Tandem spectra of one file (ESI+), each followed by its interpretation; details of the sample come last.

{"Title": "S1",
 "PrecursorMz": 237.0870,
 "ions": [[80.0500, 3034, "C5H6N+"], [81.0340, 6846, "C5H5O+"], [138.0534, 4160], [140.0689, 3188], [191.0705, 2359], [191.1193, 2600], [192.0667, 5241, "C10H10NO3+ (loss of CH3NO)"], [192.1036, 2249], [219.1137, 2729], [237.0870, 10000, "C11H13N2O4+ (precursor)"]]}
Ion formula probably C11H13N2O4+. A better scan would help confirm this. CE 30.

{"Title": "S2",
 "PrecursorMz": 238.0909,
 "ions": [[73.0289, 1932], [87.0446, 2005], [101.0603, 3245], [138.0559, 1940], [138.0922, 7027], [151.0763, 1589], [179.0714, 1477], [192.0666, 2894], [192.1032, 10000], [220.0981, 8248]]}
Fragments with one fitting formula: 151.0763 C9H11O2+, 138.0922 C8H12NO+, 138.0559 C7H8NO2+, 101.0603 C5H9O2+, 87.0446 C4H7O2+, 73.0289 C3H5O2+. CE 30.

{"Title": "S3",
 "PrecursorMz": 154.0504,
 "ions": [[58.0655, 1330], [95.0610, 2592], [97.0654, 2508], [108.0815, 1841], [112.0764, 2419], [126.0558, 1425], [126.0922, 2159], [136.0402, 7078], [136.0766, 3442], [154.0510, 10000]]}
Likely formula C7H7NO3 ([M+H]+, ion C7H8NO3+). CE 40.

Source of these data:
Acquired on: Thermo Orbitrap Exploris 480
Preparation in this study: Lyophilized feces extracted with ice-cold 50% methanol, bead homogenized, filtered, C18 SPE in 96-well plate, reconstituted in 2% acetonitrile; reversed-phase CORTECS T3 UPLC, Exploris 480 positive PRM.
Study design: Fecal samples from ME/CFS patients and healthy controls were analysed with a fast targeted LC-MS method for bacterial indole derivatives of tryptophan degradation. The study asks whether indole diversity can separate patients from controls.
Sample: extract: 50% methanol, C18 solid phase extraction; clinical group: healthy control; material: feces; sample source: Fecal sample
Project: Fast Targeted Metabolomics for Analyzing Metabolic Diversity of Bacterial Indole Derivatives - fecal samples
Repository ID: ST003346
